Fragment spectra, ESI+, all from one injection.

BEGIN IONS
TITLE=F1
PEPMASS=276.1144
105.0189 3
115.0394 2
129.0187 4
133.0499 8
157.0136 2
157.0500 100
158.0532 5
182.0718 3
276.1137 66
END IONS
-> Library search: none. No formula scored well. tR 7.9 min.

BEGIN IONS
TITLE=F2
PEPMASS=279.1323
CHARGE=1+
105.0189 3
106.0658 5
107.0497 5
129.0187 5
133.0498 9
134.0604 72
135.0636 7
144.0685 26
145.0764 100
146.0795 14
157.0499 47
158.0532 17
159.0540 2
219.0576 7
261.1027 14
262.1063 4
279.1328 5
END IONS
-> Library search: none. No formula scored well. Fragments with one fitting formula: 157.0499 C7H9O4+, 133.0498 C5H9O4+. tR 7.9 min.

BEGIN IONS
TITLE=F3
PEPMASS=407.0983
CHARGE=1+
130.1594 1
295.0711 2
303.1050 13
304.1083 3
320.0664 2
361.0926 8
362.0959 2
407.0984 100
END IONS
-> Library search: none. No formula scored well. Mass differences fit CH2O2 to 361.0926. Fragments with one fitting formula: 130.1594 C8H20N+. tR 8.0 min.

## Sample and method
Species: Homo sapiens
MS platform: Q Exactive
Material: cultured cells
Project: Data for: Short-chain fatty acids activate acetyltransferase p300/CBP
